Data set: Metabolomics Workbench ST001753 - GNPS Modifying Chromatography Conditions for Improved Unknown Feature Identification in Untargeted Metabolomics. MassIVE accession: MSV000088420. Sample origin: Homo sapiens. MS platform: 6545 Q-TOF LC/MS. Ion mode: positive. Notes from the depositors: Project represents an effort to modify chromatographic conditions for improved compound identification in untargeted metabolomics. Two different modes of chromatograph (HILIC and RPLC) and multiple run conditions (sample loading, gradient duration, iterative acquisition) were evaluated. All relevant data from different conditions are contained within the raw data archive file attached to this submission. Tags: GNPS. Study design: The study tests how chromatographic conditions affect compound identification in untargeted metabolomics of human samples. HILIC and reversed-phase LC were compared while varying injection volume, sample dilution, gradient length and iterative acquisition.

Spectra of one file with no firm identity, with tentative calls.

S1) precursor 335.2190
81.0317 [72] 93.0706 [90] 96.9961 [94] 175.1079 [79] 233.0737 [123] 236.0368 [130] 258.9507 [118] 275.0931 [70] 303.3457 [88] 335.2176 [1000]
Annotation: By mass alone: 93.0706 C7H9+. No confident formula. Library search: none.

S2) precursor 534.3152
104.1070 [1000] [C5H14NO+] 105.1087 [38] 137.0964 [84] [C9H13O+] 236.1705 [45] 296.2586 [53] [C18H34NO2+] 311.2514 [41] 452.7331 [56] 475.2439 [672] [C21H41NaO8P+ loss of C3H9N] 476.2482 [142] 534.3135 [884] [C24H50NNaO8P+ (precursor)]
Annotation: Tentatively the lipid LPC 16:0;O (C24H50NO8P, [M+Na]+).

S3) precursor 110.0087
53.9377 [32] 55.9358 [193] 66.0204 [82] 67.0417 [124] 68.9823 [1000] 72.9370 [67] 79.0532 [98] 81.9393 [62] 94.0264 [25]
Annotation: Reads as inorganic or metal-containing ion.

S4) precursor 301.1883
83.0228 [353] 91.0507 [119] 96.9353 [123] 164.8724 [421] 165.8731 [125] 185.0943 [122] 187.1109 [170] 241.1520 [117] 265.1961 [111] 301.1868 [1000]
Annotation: By mass alone: 83.0228 C3H3N2O+. No confident formula. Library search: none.

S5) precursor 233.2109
43.0547 [460] [C3H7+] 45.0342 [1000] [C2H5O+] 57.0706 [492] [C4H9+] 71.0857 [363] [C5H11+] 71.9306 [89] 85.1012 [186] [C6H13+] 127.8654 [152] 143.8577 [76] 168.8616 [99] 172.8592 [70]
Annotation: [M+H]+ of C13H28O3; best candidate, uncertain: 2-(2-nonoxyethoxy)ethanol, CCCCCCCCCOCCOCCO. Likely class: Organooxygen compounds.
Structure candidates for C13H28O3 [M+H]+, most likely first: 0.70 2-(2-nonoxyethoxy)ethanol, CCCCCCCCCOCCOCCO; 0.30 other

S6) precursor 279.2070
43.0547 [36] 57.0699 [102] [C4H9+] 73.0399 [52] [C2H5N2O+] 84.9589 [23] 135.0794 [21] 163.1105 [112] [C11H15O+] 215.9442 [25] 219.1736 [1000] [C15H23O+ loss of CH4N2O] 220.1763 [28]
Annotation: Likely formula C16H26N2O2 ([M+H]+, ion C16H27N2O2+).
Structure candidates for C16H26N2O2 [M+H]+, most likely first: 0.14 CN(Cc1cc(C(C)(C)C)c(O)c(C(C)(C)C)c1)N=O (in silico); 0.11 (3,5-ditert-butyl-4-hydroxyphenyl)methylurea, CC(C)(C)c1cc(CNC(N)=O)cc(C(C)(C)C)c1O; 0.75 other

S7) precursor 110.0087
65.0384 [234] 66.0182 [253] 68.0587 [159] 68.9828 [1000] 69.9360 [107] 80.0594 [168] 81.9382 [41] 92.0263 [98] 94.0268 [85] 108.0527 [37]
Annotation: Reads as inorganic or metal-containing ion.

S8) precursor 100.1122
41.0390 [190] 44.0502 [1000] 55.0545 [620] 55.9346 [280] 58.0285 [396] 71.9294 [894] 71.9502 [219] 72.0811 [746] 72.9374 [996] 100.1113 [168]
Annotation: Likely formula C6H13N ([M+H]+, ion C6H14N+).

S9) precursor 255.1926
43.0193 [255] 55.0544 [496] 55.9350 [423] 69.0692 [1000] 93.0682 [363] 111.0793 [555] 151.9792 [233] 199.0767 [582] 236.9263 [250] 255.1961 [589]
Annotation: By mass alone: 55.0544 C4H7+. No confident formula. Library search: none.

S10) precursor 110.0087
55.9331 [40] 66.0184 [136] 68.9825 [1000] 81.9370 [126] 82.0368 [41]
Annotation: Reads as inorganic or metal-containing ion.

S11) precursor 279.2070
57.0706 [133] [C4H9+] 71.0868 [42] 73.0404 [87] [C2H5N2O+] 81.0687 [39] 102.0533 [42] 109.1008 [50] [C8H13+] 135.1172 [47] [C10H15+] 163.1111 [239] [C11H15O+] 219.1733 [1000] [C15H23O+ loss of CH4N2O] 246.8965 [51]
Annotation: Likely formula C16H26N2O2 ([M+H]+, ion C16H27N2O2+).
Structure candidates for C16H26N2O2 [M+H]+, most likely first: 0.14 CN(Cc1cc(C(C)(C)C)c(O)c(C(C)(C)C)c1)N=O (in silico); 0.11 (3,5-ditert-butyl-4-hydroxyphenyl)methylurea, CC(C)(C)c1cc(CNC(N)=O)cc(C(C)(C)C)c1O; 0.75 other

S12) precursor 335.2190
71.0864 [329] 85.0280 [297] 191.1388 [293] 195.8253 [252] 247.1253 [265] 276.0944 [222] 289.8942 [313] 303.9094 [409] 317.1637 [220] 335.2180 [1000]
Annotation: By mass alone: 85.0280 C4H5O2+, 71.0864 C5H11+. No confident formula. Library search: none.

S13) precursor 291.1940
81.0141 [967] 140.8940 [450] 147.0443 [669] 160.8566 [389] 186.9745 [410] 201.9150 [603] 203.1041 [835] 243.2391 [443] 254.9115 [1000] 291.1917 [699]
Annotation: No confident formula. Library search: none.

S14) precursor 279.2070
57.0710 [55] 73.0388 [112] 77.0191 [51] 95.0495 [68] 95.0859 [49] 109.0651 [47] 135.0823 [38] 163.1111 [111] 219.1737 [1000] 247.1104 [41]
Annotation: Tentative formulas, best first: C16H27N2O2+ 0.52. If right, neutral C16H26N2O2, [M+H]+. Under C16H27N2O2+: fragment formulas: 219.1737 C15H23O+, 163.1111 C11H15O+, 109.0651 C7H9O+, 95.0859 C7H11+, 95.0495 C6H7O+, 73.0388 C2H5N2O+. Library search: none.

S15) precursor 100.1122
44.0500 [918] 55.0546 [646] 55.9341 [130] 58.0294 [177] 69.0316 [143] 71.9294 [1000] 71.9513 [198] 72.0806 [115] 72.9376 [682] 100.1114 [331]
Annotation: Likely formula C6H13N ([M+H]+, ion C6H14N+).

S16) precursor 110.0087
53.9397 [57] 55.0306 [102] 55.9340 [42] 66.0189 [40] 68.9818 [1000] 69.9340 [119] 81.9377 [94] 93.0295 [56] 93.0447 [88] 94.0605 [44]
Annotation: Reads as inorganic or metal-containing ion.

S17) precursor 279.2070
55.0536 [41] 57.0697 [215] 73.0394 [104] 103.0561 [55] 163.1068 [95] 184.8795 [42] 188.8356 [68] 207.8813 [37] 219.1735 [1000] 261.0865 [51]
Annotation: By mass alone: 73.0394 C2H5N2O+, 57.0697 C4H9+. Tentative formulas, best first: C16H27N2O2+ 0.35. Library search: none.

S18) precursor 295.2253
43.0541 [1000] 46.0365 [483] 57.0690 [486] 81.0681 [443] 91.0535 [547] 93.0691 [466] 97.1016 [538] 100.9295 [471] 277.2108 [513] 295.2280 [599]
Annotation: Ion formula probably C18H31O3+.

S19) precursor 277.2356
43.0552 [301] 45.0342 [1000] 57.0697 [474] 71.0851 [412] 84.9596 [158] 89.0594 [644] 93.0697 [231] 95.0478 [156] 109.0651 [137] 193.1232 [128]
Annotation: By mass alone: 89.0594 C4H9O2+, 71.0851 C5H11+, 57.0697 C4H9+, 45.0342 C2H5O+. Commonly read as 89.0594 (polyethylene glycol unit), though other structures fit. Tentative formulas, best first: C15H33O4+ 0.21. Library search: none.

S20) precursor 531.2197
309.1811 [18] [C19H26NaO2+] 355.1855 [264] [C20H28NaO4+] 356.1856 [27] 398.1754 [9] 418.2115 [13] 418.9134 [11] 431.2123 [14] 467.1883 [13] 485.2127 [86] [C25H34NaO8+ loss of CH2O2] 531.2195 [1000] [C26H36NaO10+ (precursor)]
Annotation: Likely formula C26H36O10 ([M+Na]+, ion C26H36NaO10+).

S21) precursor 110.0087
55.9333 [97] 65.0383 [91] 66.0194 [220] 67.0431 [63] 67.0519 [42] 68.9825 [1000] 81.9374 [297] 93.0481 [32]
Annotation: Reads as inorganic or metal-containing ion.

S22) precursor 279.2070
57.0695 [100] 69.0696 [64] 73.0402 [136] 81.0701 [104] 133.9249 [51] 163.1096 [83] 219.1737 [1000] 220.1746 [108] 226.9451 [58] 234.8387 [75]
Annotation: By mass alone: 81.0701 C6H9+, 73.0402 C2H5N2O+, 69.0696 C5H9+, 57.0695 C4H9+. Tentative formulas, best first: C16H27N2O2+ 0.43. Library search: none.

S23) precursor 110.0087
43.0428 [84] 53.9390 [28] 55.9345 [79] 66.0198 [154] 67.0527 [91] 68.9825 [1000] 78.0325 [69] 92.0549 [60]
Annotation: Reads as inorganic or metal-containing ion.

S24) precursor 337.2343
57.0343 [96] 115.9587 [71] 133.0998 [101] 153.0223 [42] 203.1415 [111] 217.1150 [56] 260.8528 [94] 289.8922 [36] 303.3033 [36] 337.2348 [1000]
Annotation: Ion formula probably C18H34NaO4+.

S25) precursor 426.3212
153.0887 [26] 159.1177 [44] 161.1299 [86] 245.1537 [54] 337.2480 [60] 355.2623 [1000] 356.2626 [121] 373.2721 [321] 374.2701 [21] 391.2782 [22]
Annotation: Tentative formulas, best first: C24H44NO5+ 0.57. If right, neutral C24H40O5, [M+NH4]+. Under C24H44NO5+: assigned ions: 373.2721 C24H37O3+, 355.2623 C24H35O2+. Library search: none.

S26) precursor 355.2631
95.0835 [93] 105.0700 [79] [C8H9+] 107.0861 [134] [C8H11+] 147.1181 [86] 159.1166 [136] [C12H15+] 211.1439 [74] 213.1617 [73] 227.1776 [95] [C17H23+] 245.1543 [117] [C16H21O2+] 355.2617 [1000] [C24H35O2+ (precursor)]
Annotation: Likely formula C24H38O4 ([M+H-2H2O]+, ion C24H35O2+).
Structure candidates for C24H38O4 [M+H-2H2O]+, most likely first: 0.30 Apocholic acid, CC(CCC(=O)O)C1CCC2=C3CCC4CC(O)CCC4(C)C3CC(O)C21C; 0.07 3a,7k-chenodeoxy-cholic-acid, CC(CCC(=O)O)C1CCC2C3C(=O)CC4CC(O)CCC4(C)C3CCC12C; 0.63 other

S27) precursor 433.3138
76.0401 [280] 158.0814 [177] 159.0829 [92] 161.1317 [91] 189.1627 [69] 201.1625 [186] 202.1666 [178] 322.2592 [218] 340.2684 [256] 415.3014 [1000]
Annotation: Mass differences fit H2O to 415.3014. By mass alone: 161.1317 C12H17+, 158.0814 C7H12NO3+, 76.0401 C2H6NO2+. No confident formula. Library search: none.

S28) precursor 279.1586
43.0540 [100] [C3H7+] 57.0703 [416] [C4H9+] 73.0399 [129] 84.9602 [73] 107.0857 [87] [C8H11+] 109.0659 [58] 149.0229 [1000] [C8H5O3+] 149.0648 [57] 163.1110 [108] [C11H15O+] 219.1728 [621]
Annotation: Likely formula C16H22O4 ([M+H]+, ion C16H23O4+). Likely class: Benzene and substituted derivatives.
Structure candidates for C16H22O4 [M+H]+, most likely first: 0.26 Diisobutyl phthalate, CC(C)COC(=O)c1ccccc1C(=O)OCC(C)C; 0.18 Dibutyl phthalate, CCCCOC(=O)c1ccccc1C(=O)OCCCC; 0.05 Octyl hydrogen phthalate, CCCCCCCCOC(=O)c1ccccc1C(=O)O; 0.51 other

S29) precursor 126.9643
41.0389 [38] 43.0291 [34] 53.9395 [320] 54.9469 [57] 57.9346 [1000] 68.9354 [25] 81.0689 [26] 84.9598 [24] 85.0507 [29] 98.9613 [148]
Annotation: Reads as inorganic or metal-containing ion.

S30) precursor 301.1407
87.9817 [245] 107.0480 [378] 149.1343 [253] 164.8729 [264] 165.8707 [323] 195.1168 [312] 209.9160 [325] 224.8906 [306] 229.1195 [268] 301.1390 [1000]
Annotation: Ion formula probably C16H22NaO4+. Some main peaks are unassigned, so the spectrum may be mixed.

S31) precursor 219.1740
41.0395 [96] [C3H5+] 57.0703 [1000] [C4H9+] 84.9593 [65] 119.0854 [98] [C9H11+] 123.0803 [53] [C8H11O+ loss of C7H12] 135.1166 [54] [C10H15+ loss of C5H8O] 161.1314 [84] [C12H17+ loss of C3H6O] 163.1114 [164] [C11H15O+ loss of C4H8] 203.1436 [176] [C14H19O+ loss of CH4] 219.1731 [926] [C15H23O+ (precursor)]
Annotation: [M+H-H2O]+ of C15H24O2; best candidate, uncertain: 3,5-Di-tert-butyl-4-hydroxybenzyl alcohol, CC(C)(C)c1cc(CO)cc(C(C)(C)C)c1O.
Structure candidates, most likely first: 0.51 3,5-Di-tert-butyl-4-hydroxybenzyl alcohol, CC(C)(C)c1cc(CO)cc(C(C)(C)C)c1O as [M+H-H2O]+; 0.05 C=C1C=C(C(C)(C)C)C(=O)C(C(C)(C)C)=C1 as [M+H]+; 0.44 other

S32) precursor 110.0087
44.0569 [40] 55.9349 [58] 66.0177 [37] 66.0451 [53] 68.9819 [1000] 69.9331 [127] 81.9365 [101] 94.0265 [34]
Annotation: Reads as inorganic or metal-containing ion.

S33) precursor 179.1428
41.0390 [336] [C3H5+] 57.0702 [559] [C4H9+] 79.0535 [121] [C6H7+] 92.0578 [99] 109.0649 [665] [C7H9O+ loss of C5H10] 119.0841 [149] 123.0796 [1000] [C8H11O+ loss of C4H8] 132.9034 [168] 137.0978 [148] 179.1419 [471] [C12H19O+ (precursor)]
Annotation: Likely formula C12H18O ([M+H]+, ion C12H19O+).

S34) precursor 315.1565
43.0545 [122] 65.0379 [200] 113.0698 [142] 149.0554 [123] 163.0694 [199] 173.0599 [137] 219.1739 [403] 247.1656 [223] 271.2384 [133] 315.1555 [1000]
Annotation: Ion formula probably C17H24NaO4+.
